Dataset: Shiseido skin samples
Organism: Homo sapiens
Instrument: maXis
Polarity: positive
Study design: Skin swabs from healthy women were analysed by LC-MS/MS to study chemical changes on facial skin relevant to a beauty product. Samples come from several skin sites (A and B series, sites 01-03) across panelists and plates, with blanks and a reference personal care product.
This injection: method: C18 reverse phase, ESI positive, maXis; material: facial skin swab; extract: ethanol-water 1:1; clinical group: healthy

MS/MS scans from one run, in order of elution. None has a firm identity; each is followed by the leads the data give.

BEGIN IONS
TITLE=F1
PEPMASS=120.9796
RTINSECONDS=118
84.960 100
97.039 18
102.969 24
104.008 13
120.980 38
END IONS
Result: Reads as inorganic or metal-containing ion. This scan alone may not settle the call.

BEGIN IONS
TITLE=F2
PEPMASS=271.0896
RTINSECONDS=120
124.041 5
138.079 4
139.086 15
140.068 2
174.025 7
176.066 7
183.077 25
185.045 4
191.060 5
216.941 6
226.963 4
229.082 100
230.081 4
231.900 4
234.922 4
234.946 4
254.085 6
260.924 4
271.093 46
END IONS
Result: Likely formula C11H14N2O6 ([M+H]+, ion C11H15N2O6+).
Annotated peaks: 124.041: C6H6NO2+ (C5H9NO4 lost); 139.086: C7H11N2O+ (C4H4O5 lost); 183.077: C8H11N2O3+ (C3H4O3 lost); 229.082: C9H13N2O5+ (C2H2O lost); 271.093: C11H15N2O6+ (precursor)

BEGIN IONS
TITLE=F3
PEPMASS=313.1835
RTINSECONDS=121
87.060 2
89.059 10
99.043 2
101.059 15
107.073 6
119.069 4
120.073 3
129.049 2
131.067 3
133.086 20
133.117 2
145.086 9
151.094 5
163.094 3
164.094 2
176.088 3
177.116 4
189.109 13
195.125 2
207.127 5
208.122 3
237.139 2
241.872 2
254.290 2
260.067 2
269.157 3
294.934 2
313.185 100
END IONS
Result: Likely formula C13H28O8 ([M+H]+, ion C13H29O8+). This scan alone may not settle the call.
Annotated peaks: 89.059: C4H9O2+; 99.043: C5H7O2+; 101.059: C5H9O2+; 119.069: C5H11O3+ (C8H18O5 lost); 133.086: C6H13O3+ (C7H16O5 lost); 145.086: C7H13O3+ (C6H16O5 lost); 195.125: C8H19O5+ (C5H10O3 lost); 269.157: C11H25O7+ (C2H4O lost); 313.185: C13H29O8+ (precursor)
Structure candidates for C13H28O8 [M+H]+, most likely first: OCCOCCOCCOCC(O)COCCOCCO (in silico), p=9%; pentaerythritol ethoxylate (3/4 EO/OH), OCCOCC(COCCO)(COCCO)COCCO, p=5%; OCCOCCOCCOCCOCC(O)COCCO (in silico), p=3%; something else, p=83%

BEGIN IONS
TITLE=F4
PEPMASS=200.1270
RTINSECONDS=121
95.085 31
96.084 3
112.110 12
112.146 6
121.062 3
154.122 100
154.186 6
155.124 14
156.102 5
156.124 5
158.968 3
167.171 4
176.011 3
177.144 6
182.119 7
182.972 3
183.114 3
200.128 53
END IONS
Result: Likely formula C10H17NO3 ([M+H]+, ion C10H18NO3+). This scan alone may not settle the call.
Annotated peaks: 95.085: C7H11+ (C3H7NO3 lost); 112.110: C7H14N+ (C3H4O3 lost); 154.122: C9H16NO+ (CH2O2 lost); 156.102: C8H14NO2+ (C2H4O lost); 182.119: C10H16NO2+ (H2O lost); 200.128: C10H18NO3+ (precursor)
Structure candidates for C10H17NO3 [M+H]+, most likely first: 1-acetamido-4-methylcyclohexane-1-carboxylic acid, CC(=O)NC1(C(=O)O)CCC(C)CC1, p=13%; something else, p=87%

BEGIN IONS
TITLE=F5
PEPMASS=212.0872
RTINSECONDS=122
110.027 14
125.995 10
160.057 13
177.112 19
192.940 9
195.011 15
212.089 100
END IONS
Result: Best ion formula, uncertain: C8H15NNaO4+. Another ion of the same compound would help confirm this.

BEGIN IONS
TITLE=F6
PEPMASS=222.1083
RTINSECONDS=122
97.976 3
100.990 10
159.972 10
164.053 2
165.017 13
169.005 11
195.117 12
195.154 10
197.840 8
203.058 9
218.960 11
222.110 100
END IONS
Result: Best ion formula, uncertain: C10H17NNaO3+. Another ion of the same compound would help confirm this.

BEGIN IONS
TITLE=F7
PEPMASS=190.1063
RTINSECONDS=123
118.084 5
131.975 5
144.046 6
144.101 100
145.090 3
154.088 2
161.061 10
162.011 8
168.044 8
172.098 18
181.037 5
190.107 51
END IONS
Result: Ion formula C8H16NO4+; adduct and structure open. Likely class: Carboxylic acids and derivatives. This scan alone may not settle the call.
Annotated peaks: 144.101: C7H14NO2+ (CH2O2 lost); 172.098: C8H14NO3+ (H2O lost); 190.107: C8H16NO4+ (precursor)

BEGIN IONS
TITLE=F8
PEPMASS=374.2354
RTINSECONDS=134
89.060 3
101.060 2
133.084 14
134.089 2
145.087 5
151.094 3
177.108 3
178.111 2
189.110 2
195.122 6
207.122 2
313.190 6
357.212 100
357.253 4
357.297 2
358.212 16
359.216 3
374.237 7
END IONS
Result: Likely formula C15H32O9 ([M+NH4]+, ion C15H36NO9+). This scan alone may not settle the call.
Annotated peaks: 145.087: C7H13O3+; 195.122: C8H19O5+ (C7H17NO4 lost); 313.190: C13H29O8+ (C2H7NO lost); 357.212: C15H33O9+ (NH3 lost); 374.237: C15H36NO9+ (precursor)
Structure candidates for C15H32O9 [M+NH4]+, most likely first: OCCOCCOCCOCCOCC(O)COCCOCCO (in silico), p=5%; 1,3-bis[2-[2-(2-hydroxyethoxy)ethoxy]ethoxy]propan-2-ol, OCCOCCOCCOCC(O)COCCOCCOCCO, p=5%; OCCOCCOCCOCCOCCOCC(O)COCCO (in silico), p=3%; something else, p=87%

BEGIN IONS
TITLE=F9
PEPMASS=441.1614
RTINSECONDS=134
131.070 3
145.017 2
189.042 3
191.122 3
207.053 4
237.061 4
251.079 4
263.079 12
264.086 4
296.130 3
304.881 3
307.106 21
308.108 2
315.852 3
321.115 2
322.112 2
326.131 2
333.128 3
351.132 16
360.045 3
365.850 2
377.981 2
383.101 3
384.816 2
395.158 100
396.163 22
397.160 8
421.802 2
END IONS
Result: Losses from the precursor: CH2O2 to 395.158. Ranked ion formulas (unconfirmed): C18H25N4O9+, score 0.12; C22H25N4O4S+, score 0.11.

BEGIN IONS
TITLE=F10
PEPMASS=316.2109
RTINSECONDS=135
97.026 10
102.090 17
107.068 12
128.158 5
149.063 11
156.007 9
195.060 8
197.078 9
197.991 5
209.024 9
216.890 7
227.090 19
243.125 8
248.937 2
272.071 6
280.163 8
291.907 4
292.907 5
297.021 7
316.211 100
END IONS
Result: Best ion formula, uncertain: C16H30NO5+. This scan alone may not settle the call.

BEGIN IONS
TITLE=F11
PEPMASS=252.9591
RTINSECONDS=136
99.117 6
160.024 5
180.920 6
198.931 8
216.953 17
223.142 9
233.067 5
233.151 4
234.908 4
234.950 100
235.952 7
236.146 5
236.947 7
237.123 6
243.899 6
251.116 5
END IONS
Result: Reads as inorganic or metal-containing ion.

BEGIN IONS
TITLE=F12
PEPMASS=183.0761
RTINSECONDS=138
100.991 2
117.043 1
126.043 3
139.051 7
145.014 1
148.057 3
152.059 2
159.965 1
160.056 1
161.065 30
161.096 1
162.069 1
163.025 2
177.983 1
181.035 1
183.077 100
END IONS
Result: Reads as inorganic or metal-containing ion. This scan alone may not settle the call.

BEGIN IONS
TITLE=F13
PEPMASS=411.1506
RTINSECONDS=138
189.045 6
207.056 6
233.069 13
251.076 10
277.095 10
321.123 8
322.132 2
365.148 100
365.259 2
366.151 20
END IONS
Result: Losses from the precursor: CH2O2 to 365.148. Ranked ion formulas (unconfirmed): C17H23N4O8+, score 0.15.

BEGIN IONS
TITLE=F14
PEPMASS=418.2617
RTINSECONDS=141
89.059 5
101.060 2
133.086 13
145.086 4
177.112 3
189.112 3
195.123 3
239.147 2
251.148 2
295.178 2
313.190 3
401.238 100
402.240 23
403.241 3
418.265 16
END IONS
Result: Best ion formula, uncertain: C17H40NO10+. Another ion of the same compound would help confirm this.
Annotated peaks: 89.059: C4H9O2+; 133.086: C6H13O3+; 145.086: C7H13O3+; 401.238: C17H37O10+ (NH3 lost); 418.265: C17H40NO10+ (precursor)

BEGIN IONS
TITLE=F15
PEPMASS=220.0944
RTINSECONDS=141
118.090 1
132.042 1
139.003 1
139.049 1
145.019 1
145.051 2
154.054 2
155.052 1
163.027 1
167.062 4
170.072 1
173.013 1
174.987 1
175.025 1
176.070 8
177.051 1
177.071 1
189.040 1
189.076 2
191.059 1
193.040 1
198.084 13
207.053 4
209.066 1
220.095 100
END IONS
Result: Best ion formula, uncertain: C12H14NO3+. This scan alone may not settle the call.

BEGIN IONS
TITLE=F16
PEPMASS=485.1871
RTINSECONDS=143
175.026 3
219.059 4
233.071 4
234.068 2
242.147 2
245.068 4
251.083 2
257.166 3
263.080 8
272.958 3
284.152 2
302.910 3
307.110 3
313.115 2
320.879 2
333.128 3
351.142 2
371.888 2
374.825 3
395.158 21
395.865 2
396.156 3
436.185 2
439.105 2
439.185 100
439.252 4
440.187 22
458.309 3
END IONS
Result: Losses from the precursor: CH2O2 to 439.185. Ranked ion formulas (unconfirmed): C25H29N2O8+, score 0.09.

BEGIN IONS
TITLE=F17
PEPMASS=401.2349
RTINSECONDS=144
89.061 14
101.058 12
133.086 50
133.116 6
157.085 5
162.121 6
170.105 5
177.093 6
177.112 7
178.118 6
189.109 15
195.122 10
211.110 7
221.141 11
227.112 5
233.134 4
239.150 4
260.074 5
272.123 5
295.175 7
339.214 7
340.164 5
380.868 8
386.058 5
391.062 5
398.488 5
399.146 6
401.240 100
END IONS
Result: Likely formula C17H36O10 ([M+H]+, ion C17H37O10+). This scan alone may not settle the call.
Annotated peaks: 89.061: C4H9O2+; 133.086: C6H13O3+; 157.085: C8H13O3+; 177.093: C11H13O2+; 177.112: C8H17O4+; 195.122: C8H19O5+; 211.110: C15H15O+ (C2H22O9 lost); 221.141: C10H21O5+ (C7H16O5 lost); 227.112: C8H19O7+ (C9H18O3 lost); 239.150: C10H23O6+ (C7H14O4 lost); 295.175: C13H27O7+ (C4H10O3 lost); 401.240: C17H37O10+ (precursor)

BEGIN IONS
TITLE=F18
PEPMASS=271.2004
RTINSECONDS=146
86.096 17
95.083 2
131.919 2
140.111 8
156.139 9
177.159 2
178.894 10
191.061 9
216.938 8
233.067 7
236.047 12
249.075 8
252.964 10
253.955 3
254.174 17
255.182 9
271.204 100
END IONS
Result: Ion formula C14H27N2O3+; adduct and structure open. This scan alone may not settle the call.

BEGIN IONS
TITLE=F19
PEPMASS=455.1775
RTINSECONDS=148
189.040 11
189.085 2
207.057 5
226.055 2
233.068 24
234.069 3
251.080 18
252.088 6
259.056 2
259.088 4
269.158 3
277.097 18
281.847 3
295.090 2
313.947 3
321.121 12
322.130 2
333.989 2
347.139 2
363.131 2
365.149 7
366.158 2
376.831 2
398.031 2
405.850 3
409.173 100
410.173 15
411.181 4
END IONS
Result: Reads as metal adduct ion.
